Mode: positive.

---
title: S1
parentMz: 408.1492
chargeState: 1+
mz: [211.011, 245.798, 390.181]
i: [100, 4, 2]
Unknown. tR 1601 s. CE 35.

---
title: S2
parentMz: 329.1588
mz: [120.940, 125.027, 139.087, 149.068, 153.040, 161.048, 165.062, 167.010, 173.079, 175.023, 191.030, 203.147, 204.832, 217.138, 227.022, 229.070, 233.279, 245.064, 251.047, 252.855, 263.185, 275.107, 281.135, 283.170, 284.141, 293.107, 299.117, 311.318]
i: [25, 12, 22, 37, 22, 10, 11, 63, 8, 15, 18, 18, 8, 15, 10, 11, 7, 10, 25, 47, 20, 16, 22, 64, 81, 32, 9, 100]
Best ion formula, uncertain: C16H25O7+. May be an in-source fragment. Much of the strong signal is not assigned to this ion. tR 1867 s. CE 35.

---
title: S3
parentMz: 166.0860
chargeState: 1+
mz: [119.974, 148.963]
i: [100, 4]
Best ion formula, uncertain: C9H12NO2+. Much of the strong signal is not assigned to this ion. tR 1774 s. CE 35.

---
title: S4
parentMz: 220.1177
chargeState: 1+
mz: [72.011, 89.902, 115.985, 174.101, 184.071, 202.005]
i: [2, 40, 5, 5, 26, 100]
Best ion formula, uncertain: C9H18NO5+. This scan alone may not settle the call. Much of the strong signal is not assigned to this ion. tR 1856 s. CE 35.

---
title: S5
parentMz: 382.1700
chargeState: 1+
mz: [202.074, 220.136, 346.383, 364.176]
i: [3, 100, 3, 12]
Tentative formulas, best first: C18H29N3O2PS+ (71% of fragment height). tR 1786 s. CE 35.

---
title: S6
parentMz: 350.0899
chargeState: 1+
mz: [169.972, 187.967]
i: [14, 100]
Best ion formula, uncertain: C13H20NO8S+. This scan alone may not settle the call. Much of the strong signal is not assigned to this ion. tR 1671 s. CE 35.

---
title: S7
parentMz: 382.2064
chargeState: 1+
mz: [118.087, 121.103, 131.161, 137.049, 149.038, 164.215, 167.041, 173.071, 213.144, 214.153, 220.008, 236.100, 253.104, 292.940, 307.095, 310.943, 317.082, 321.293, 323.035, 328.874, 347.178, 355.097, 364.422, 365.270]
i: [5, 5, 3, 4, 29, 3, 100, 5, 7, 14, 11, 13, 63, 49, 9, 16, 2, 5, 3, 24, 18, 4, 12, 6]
Ion formula C16H32NO9+; adduct and structure open. This scan alone may not settle the call. Much of the strong signal is not assigned to this ion. tR 1637 s. CE 35.

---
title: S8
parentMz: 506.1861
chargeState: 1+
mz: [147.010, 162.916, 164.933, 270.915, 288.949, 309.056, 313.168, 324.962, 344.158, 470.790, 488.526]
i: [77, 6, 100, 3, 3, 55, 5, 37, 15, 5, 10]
Tentative formulas, best first: C17H38N3O8P2S+ (69% of fragment height). tR 1879 s. CE 35.

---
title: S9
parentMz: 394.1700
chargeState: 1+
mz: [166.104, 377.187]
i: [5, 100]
Ion formula C16H28NO10+; adduct and structure open. This scan alone may not settle the call. Much of the strong signal is not assigned to this ion. tR 1623 s. CE 35.

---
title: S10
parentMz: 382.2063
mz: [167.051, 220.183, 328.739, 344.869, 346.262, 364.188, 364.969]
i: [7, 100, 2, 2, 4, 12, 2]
Tentative formulas, best first: C16H32NO9+ (39% of fragment height). The spectrum may be mixed. tR 1766 s. CE 35.

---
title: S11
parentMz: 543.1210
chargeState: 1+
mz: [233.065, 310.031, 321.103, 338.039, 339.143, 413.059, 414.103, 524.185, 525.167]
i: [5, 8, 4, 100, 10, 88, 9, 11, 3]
Tentative formulas, best first: C18H28N2O15P+ (88% of fragment height). tR 1616 s. CE 35.

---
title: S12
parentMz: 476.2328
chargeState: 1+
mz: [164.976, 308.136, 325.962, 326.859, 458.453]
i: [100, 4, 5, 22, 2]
Unassigned. tR 1849 s. CE 35.

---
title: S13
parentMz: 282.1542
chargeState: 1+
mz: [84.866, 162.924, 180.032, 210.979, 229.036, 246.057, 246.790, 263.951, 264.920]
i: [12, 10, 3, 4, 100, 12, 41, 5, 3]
Ion formula C11H24NO7+; adduct and structure open. This scan alone may not settle the call. Much of the strong signal is not assigned to this ion. tR 1593 s. CE 35.

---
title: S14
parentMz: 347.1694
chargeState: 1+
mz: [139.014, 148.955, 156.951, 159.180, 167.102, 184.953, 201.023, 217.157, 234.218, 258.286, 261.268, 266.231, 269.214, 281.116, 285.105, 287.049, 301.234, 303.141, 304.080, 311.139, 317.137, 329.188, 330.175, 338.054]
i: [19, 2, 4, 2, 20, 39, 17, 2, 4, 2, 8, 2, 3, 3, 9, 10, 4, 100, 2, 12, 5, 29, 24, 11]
Best ion formula, uncertain: C16H27O8+. This scan alone may not settle the call. Much of the strong signal is not assigned to this ion. tR 1802 s. CE 35.

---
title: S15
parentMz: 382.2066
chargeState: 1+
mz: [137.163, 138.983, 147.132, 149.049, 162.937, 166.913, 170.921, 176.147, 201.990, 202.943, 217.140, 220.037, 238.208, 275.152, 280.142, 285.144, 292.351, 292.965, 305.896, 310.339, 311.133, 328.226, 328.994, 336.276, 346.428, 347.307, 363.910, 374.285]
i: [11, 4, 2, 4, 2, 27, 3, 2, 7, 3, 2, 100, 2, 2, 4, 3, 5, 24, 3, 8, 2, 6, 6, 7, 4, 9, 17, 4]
Ion formula C16H32NO9+; adduct and structure open. This scan alone may not settle the call. Much of the strong signal is not assigned to this ion. tR 1870 s. CE 35.

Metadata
Listed for the study as a whole: Petroselinum crispum, blank sample
Acquired on: LTQ-FT (Thermo Fisher Scientific)
Sample: treatment: greenhouse grown, 34S labeled; tissue: shoot; cultivar: Paramount; organism: Petroselinum crispum
Study: LC-MS analysis of parsley
